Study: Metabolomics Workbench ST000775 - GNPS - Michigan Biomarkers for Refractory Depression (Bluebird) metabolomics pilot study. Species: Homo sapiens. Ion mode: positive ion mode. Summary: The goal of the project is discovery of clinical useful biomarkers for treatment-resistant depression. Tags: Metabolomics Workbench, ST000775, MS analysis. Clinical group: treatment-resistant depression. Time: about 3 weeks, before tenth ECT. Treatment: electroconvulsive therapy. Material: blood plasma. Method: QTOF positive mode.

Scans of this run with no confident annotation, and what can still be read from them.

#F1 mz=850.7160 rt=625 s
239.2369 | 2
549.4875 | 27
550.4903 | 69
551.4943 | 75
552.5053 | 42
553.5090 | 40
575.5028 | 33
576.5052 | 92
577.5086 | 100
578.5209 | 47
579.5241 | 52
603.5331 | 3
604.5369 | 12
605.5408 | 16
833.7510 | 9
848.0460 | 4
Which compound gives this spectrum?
Ion formula probably C49H97NNaO8+. Another ion of the same compound would help confirm this. Confidence 0.54.
Peaks:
- 575.5028 C35H68NaO4+
- 577.5086 C33H69O7+

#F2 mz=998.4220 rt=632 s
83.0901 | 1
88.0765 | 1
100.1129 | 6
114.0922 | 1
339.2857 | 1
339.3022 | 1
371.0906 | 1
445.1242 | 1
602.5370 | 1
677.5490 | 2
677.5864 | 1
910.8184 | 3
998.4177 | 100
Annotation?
By mass alone: 114.0922 C6H12NO+, 100.1129 C6H14N+, 88.0765 C4H10NO+.

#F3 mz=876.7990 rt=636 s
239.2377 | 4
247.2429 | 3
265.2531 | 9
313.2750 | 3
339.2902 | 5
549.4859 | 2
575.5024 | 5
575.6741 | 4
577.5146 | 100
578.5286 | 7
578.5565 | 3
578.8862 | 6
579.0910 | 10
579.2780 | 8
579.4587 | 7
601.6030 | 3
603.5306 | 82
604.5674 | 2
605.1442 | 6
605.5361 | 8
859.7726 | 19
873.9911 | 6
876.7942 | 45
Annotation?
Ion formula probably C55H106NO6+. Another ion of the same compound would help confirm this.

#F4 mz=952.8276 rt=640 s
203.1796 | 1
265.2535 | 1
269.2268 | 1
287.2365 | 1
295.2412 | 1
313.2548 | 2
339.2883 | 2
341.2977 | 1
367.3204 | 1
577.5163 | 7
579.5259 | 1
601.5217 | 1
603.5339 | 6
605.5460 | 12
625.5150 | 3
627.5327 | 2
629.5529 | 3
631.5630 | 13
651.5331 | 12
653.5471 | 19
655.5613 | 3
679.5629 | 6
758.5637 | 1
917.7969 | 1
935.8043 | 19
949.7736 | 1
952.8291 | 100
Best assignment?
Ion formula probably C61H108NO6+. The selected precursor is its M+2 isotope peak.

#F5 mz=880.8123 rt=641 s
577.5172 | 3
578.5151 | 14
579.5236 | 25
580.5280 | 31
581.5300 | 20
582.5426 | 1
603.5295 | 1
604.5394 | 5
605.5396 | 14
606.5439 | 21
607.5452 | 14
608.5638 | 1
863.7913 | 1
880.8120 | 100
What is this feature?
Ion formula probably C55H108NO6+. The selected precursor is its M+2 isotope peak. Confidence 0.69.

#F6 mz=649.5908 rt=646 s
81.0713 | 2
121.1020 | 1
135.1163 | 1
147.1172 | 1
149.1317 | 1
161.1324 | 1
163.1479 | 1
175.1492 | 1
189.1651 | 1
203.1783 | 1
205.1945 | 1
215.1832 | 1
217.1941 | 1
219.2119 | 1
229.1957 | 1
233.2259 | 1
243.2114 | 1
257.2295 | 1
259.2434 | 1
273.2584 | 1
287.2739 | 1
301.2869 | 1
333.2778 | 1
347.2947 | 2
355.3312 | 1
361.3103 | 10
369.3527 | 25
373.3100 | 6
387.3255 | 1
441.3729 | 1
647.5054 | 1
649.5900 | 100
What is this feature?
Tentatively the lipid CE 18:2 (C45H76O2, [M+H]+). Confidence 0.57.
Peaks:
- 243.2114 C18H27+
- 287.2739 C21H35+
- 347.2947 C23H39O2+
- 361.3103 C24H41O2+
- 369.3527 C27H45+
- 373.3100 C25H41O2+
- 387.3255 C26H43O2+
- 441.3729 C30H49O2+
- 649.5900 C45H77O2+ (precursor)

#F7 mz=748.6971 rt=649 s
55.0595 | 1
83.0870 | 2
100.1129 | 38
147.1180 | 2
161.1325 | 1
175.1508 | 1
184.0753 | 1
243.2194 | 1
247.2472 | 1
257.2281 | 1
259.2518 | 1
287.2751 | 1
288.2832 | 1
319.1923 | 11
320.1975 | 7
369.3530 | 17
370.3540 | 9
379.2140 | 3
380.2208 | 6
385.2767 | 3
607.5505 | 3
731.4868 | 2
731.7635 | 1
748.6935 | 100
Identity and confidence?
Ion formula probably C51H90NO2+. Confidence 0.43.
Peaks:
- 147.1180 C11H15+
- 369.3530 C27H45+
- 748.6935 C51H90NO2+ (precursor)

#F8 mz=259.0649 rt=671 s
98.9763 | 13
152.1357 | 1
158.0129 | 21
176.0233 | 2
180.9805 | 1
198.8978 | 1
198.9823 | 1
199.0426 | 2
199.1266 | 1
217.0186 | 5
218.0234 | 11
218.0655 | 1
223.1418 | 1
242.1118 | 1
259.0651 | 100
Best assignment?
Likely iron adduct ion: FeC13H17NO+. Confidence 0.67.

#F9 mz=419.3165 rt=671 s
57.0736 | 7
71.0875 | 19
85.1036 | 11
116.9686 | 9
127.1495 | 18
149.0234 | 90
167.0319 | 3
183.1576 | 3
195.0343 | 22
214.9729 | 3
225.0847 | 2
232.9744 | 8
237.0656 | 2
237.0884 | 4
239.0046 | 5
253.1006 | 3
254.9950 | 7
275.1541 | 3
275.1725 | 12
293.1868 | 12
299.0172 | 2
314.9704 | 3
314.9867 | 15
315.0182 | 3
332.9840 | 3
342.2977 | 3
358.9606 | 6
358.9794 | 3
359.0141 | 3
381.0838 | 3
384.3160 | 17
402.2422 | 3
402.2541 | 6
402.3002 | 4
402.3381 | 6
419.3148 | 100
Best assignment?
Ion formula C26H43O4+; adduct and structure open.

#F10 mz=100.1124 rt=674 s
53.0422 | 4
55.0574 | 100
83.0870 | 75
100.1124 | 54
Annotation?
Ion formula C6H14N+; adduct and structure open.

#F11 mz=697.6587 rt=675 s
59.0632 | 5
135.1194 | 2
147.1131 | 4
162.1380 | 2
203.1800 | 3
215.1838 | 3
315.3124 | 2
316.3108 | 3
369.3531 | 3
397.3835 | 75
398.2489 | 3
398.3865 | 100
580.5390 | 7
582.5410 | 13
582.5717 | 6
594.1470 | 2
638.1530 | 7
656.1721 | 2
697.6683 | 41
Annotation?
Formula candidates: C46H85N2O2+ (score 0.21, explains 63%).

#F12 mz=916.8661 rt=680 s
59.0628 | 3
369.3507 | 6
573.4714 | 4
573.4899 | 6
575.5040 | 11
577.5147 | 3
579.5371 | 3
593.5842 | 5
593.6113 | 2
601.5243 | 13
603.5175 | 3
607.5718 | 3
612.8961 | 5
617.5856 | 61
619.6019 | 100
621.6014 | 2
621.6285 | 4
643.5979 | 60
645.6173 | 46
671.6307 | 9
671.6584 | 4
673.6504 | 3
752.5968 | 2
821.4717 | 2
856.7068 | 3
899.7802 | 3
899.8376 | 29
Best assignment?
Ion formula probably C59H114NO5+.
Peaks:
- 369.3507 C27H45+
- 575.5040 C37H67O4+
- 617.5856 C41H77O3+
- 619.6019 C41H79O3+
- 645.6173 C43H81O3+

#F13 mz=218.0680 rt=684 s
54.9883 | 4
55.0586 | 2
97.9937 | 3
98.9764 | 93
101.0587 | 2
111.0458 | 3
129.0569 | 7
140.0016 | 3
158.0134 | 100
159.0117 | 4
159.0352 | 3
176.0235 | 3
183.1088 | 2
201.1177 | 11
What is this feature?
Likely calcium adduct ion: CaC5H17NO4Na+. Confidence 0.55.

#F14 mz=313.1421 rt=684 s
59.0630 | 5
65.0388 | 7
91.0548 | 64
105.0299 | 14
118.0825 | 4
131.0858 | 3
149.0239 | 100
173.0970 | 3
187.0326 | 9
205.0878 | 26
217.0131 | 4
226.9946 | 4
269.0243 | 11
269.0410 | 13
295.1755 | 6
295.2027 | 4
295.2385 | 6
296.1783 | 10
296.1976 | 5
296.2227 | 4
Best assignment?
By mass alone: 91.0548 C7H7+, 65.0388 C5H5+. Commonly read as 91.0548 (benzyl or tropylium), though other structures fit.

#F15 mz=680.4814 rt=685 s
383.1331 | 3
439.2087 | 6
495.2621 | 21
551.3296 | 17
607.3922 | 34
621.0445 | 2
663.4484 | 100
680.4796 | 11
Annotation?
Ion formula probably C42H67NO4P+. This scan alone may not settle the call.
